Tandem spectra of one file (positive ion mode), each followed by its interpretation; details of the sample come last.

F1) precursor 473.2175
**vs, above 70% of base peak** 473.2184 [precursor]
**m, 10-30%** 161.0587 [C10H9O2+], 369.2055 [C23H29O4+], 413.1954 [C24H29O6+ (loss of C2H4O2)], 427.2126 [C25H31O6+ (loss of CH2O2)], 455.2067 [C26H31O7+ (loss of H2O)]
**w, below 10%** 227.0921 [C11H15O5+], 232.1472, 293.1318 [C23H17+], 295.1663 [C20H23O2+], 295.2050 [C21H27O+], 298.9999, 302.2524, 323.2047, 339.1575 [C21H23O4+], 365.1736 [C23H25O4+], 367.1921 [C23H27O4+], 370.2118, 385.2025 [C23H29O5+ (loss of C3H4O3)], 395.1801 [C24H27O5+ (loss of C2H6O3)], 411.2144 [C25H31O5+ (loss of CH2O3)], 414.1967, 417.1020, 428.2225, 429.2311, 437.1938 [C26H29O6+ (loss of 2 H2O)], 438.1888, 456.2047
-> Ion formula probably C26H33O8+. tR 4.7 min.
Possible structures for C26H32O8 [M+H]+ (probability): Chrysogenolide H, COC(=O)C1(C)OC2OC(=O)C3C2C(C)(CC2C(C)=C4CC(=O)OC(C)(C)C4=CCC23C)C1=O 0.04; Isoobacunoic acid, CC1(C)OC(CC(=O)O)C2(C)C1CC(=O)C1(C)C2CCC2(C)C(c3ccoc3)OC(=O)C3OC321 0.04; CC1(C)OC2CC(=O)OCC23C1CC(O)C1(C)C3CCC2(C)C(c3ccoc3)OC(=O)C3OC321 0.04; none of these 0.88

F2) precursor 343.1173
**vs, above 70% of base peak** 343.1188 [precursor]
**s, 30-70%** 313.0696 [C17H13O6+ (loss of C2H6)]
**m, 10-30%** 284.0679, 312.0587, 330.0711
**w, below 10%** 124.0223, 151.0394, 153.0199, 185.0754, 199.0240 [C8H7O6+], 211.0695, 241.0523, 256.0706, 257.0846, 258.0864, 269.0417 [C15H9O5+ (loss of C4H10O)], 285.0774 [C16H13O5+ (loss of C3H6O)], 297.0391, 309.1208, 313.0203, 314.0759, 315.0457, 315.0759, 317.8452, 328.0949, 329.0670, 329.0914, 331.0731
-> Likely 6-Demethoxytangeretin, COc1ccc(-c2cc(=O)c3c(OC)cc(OC)c(OC)c3o2)cc1 or a close isomer (C19H18O6, [M+H]+). tR 4.9 min.
Possible structures for C19H18O6 [M+H]+ (probability): 6-Demethoxytangeretin, COc1ccc(-c2cc(=O)c3c(OC)cc(OC)c(OC)c3o2)cc1 0.23; Scutellarein tetramethyl ether, COc1ccc(-c2cc(=O)c3c(OC)c(OC)c(OC)cc3o2)cc1 0.11; COc1ccc(-c2coc3c(OC)c(OC)cc(OC)c3c2=O)cc1 0.04; none of these 0.62

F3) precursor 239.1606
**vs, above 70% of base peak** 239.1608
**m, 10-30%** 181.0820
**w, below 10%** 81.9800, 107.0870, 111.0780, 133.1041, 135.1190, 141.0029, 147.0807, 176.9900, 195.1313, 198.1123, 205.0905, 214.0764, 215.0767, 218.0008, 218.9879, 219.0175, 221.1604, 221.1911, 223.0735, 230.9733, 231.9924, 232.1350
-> Ion formula C12H24NaO3+; adduct and structure open. Another ion of the same compound would help confirm this. tR 4.3 min.

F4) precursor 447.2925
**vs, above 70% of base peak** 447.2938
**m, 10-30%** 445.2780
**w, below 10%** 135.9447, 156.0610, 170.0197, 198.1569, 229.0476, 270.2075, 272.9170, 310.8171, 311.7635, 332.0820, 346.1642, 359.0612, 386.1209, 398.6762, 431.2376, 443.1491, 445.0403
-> Ion formula probably C21H44NaO8+. Another ion of the same compound would help confirm this. tR 4.3 min.

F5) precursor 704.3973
**vs, above 70% of base peak** 704.3967 [precursor]
**s, 30-70%** 686.3869 [C34H52N7O8+ (loss of H2O)]
**m, 10-30%** 221.1292 [C12H17N2O2+], 249.1194 [C8H17N4O5+], 306.1460, 318.1854
**w, below 10%** 86.0970 [C5H12N+], 121.0816, 130.0845, 173.0909 [C7H13N2O3+], 175.1115 [C12H15O+], 185.0943 [C13H13O+], 185.1258, 205.0964 [C11H13N2O2+], 222.1289, 231.1140, 238.1178 [C11H16N3O3+], 288.1338 [C15H18N3O3+], 351.2055 [C22H27N2O2+], 373.2328, 389.1825, 391.2305, 419.2318, 573.3060, 591.3107, 668.3796 [C34H50N7O7+ (loss of 2 H2O)], 676.4050 [C33H54N7O8+ (loss of CO)], 687.3840
-> C34H54N7O9+; most likely C34H53N7O9 as [M+H]+. No structure assigned. tR 4.5 min.

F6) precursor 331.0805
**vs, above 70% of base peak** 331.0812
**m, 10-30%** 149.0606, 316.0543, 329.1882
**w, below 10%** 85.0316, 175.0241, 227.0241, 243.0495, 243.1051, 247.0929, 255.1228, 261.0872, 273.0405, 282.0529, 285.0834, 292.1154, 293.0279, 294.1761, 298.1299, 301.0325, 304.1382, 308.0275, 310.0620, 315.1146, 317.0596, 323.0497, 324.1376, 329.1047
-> Ion formula probably C17H15O7+. tR 4.2 min.

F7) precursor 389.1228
**vs, above 70% of base peak** 389.1231 [precursor]
**m, 10-30%** 359.0751 [C18H15O8+ (loss of C2H6)]
**w, below 10%** 163.0727, 169.0134 [C7H5O5+], 197.0068 [C8H5O6+], 215.0974, 227.9555, 242.0499, 274.0518, 290.1326, 310.0814, 316.0515, 340.0833, 341.0662 [C18H13O7+ (loss of C2H8O)], 342.0858, 343.0456, 343.1361, 344.0677, 349.1695, 356.1039, 360.0910, 361.0917, 373.0884 [C19H17O8+ (loss of CH4)], 374.0980, 375.1049 [C19H19O8+ (loss of CH2)], 377.4586, 387.1863, 387.2373
-> C20H21O8+; most likely C20H20O8 as [M+H]+. No structure assigned. tR 4.4 min.

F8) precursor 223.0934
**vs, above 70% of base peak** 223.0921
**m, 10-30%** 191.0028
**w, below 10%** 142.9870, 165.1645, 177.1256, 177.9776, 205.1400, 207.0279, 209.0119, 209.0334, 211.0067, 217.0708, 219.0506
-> Likely siloxane background ion. A better scan would help confirm this. tR 4.7 min.

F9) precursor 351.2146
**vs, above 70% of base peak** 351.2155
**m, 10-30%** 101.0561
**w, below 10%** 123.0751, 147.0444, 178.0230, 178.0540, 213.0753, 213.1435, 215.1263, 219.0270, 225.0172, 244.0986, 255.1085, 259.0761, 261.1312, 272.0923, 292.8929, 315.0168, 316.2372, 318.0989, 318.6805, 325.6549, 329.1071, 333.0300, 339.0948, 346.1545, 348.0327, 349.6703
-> Ion formula probably C20H31O5+. A better scan would help confirm this. tR 4.2 min.

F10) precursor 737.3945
**vs, above 70% of base peak** 693.4020 [C42H53N4O5+ (loss of CO2)], 737.3939 [precursor]
**s, 30-70%** 651.3906 [C40H51N4O4+ (loss of C3H2O3)]
**m, 10-30%** 471.3256, 633.3991, 694.4044, 695.4181
**w, below 10%** 149.0642, 239.0992, 343.9528, 387.2446, 427.1014 [C23H15N4O5+], 440.1851 [C28H26NO4+], 445.2773 [C24H37N4O4+], 452.9124, 472.3384, 489.3355 [C33H45O3+], 503.1487, 512.9690, 517.3403, 545.3606, 626.2173, 652.3954, 655.7253, 667.4760, 733.4426, 734.4481, 735.3691
-> Ion formula probably C43H53N4O7+. A better scan would help confirm this. tR 4.7 min.

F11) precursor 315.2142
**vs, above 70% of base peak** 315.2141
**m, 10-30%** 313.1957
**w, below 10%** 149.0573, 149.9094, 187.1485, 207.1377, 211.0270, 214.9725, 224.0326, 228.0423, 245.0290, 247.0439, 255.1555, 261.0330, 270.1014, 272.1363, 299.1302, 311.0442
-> Ion formula C15H32NaO5+; adduct and structure open. Another ion of the same compound would help confirm this. tR 4.6 min.

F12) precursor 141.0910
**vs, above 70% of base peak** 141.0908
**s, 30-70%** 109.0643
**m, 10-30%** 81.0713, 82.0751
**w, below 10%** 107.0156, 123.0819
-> Ion formula C8H13O2+; adduct and structure open. A better scan would help confirm this. tR 4.5 min.

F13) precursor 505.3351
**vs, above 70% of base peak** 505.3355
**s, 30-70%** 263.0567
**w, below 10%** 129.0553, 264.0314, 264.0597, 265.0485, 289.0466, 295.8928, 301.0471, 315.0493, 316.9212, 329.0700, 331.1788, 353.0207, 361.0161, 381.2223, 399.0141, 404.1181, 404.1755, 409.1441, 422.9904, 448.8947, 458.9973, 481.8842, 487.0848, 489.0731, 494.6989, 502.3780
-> Ion formula probably C24H50NaO9+. Another ion of the same compound would help confirm this. tR 4.8 min.

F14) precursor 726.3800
**vs, above 70% of base peak** 726.3831 [precursor]
**m, 10-30%** 371.6733, 682.3564
**w, below 10%** 229.1421, 230.1400, 270.1725, 292.1974, 349.2430, 349.6536, 372.1809, 419.2281, 450.2749, 545.2929, 570.2920, 610.3338, 620.3120, 638.3316 [C32H44N7O7+ (loss of C2H9NaO2)], 639.3126, 654.2777 [C29H41N7NaO9+ (loss of C5H12)], 654.3497, 664.3521, 683.3637, 698.3906, 699.3940, 706.4005, 709.3821, 723.3684, 723.8743
-> C34H53N7NaO9+; most likely C34H53N7O9 as [M+Na]+. No structure assigned. A better scan would help confirm this. tR 4.5 min.

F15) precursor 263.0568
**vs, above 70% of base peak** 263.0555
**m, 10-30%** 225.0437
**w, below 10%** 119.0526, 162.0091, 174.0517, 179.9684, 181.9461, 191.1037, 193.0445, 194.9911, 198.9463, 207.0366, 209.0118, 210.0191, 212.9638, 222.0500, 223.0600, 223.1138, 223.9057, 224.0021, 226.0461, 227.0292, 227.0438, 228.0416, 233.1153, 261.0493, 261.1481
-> Likely siloxane background ion. A better scan would help confirm this. tR 4.8 min.

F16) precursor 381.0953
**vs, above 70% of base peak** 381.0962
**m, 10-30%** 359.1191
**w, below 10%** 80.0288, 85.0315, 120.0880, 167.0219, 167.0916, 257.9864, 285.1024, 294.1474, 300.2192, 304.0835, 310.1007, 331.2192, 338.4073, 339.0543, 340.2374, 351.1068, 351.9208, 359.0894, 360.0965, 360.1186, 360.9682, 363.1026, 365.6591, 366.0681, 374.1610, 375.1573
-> Ion formula probably C19H18NaO7+. A better scan would help confirm this. tR 4.0 min.

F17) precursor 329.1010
**vs, above 70% of base peak** 329.1029 [precursor]
**m, 10-30%** 299.0564 [C16H11O6+ (loss of C2H6)]
**w, below 10%** 95.0814, 128.0719, 171.0964, 177.0596, 183.0848, 208.8129, 239.0731, 240.0412, 242.0564, 245.9439, 252.0312, 255.0543, 271.0596 [C15H11O5+ (loss of C3H6O)], 272.0526, 283.0573 [C16H11O5+ (loss of C2H6O)], 283.9868, 284.0672, 285.0732 [C16H13O5+ (loss of C2H4O)], 286.9909, 296.0682, 298.0847, 300.0630, 300.1231, 313.0620, 314.0664, 315.0741
-> Ion formula probably C18H17O6+. tR 4.1 min.
Possible structures for C18H16O6 [M+H]+ (probability): 2,6,7,8-tetramethoxyphenanthrene-1,4-dione, COC1=CC(=O)c2c(ccc3c(OC)c(OC)c(OC)cc23)C1=O 0.08; 5-hydroxy-3,6-dimethoxy-2-(2-methoxyphenyl)chromen-4-one, COc1ccccc1-c1oc2ccc(OC)c(O)c2c(=O)c1OC 0.04; Andrographin, COc1ccccc1-c1cc(=O)c2c(O)cc(OC)c(OC)c2o1 0.04; none of these 0.84

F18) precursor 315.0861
**vs, above 70% of base peak** 315.0861 [precursor]
**m, 10-30%** 254.0560
**w, below 10%** 136.0157, 137.0921, 183.0285 [C8H7O5+], 188.9732, 191.0658, 201.0440, 202.1127, 223.1310, 226.0622, 227.0765, 230.1427, 255.0681, 257.0372, 259.0623, 267.1621, 271.0609 [C15H11O5+ (loss of C2H4O)], 282.0066, 282.0495, 283.0544, 284.0314, 294.0877, 299.0559 [C16H11O6+ (loss of CH4)], 300.0600, 307.9594, 313.0418, 313.1726
-> C17H15O6+; most likely C17H14O6 as [M+H]+. No structure assigned. tR 4.7 min.

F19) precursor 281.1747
**vs, above 70% of base peak** 281.1752 [precursor]
**m, 10-30%** 79.0484, 93.0711 [C7H9+], 107.0855 [C8H11+], 135.1175 [C10H15+]
**w, below 10%** 81.0715, 83.0487 [C5H7O+], 88.0259, 95.0882, 97.1002 [C7H13+], 133.0994 [C10H13+], 147.1110, 161.0490, 161.1325 [C12H17+], 162.1375, 189.1267 [C13H17O+ (loss of C3H8O3)], 202.1013, 212.9478, 218.1273, 261.9638
-> Ion formula probably C16H25O4+. tR 4.5 min.

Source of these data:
Source: Citrus sinensis
MS platform: maXis 4G
Study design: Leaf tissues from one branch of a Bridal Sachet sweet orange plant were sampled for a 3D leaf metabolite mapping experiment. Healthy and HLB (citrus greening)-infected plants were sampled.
Extract: ethanol (100%)
Material: leaf
Title: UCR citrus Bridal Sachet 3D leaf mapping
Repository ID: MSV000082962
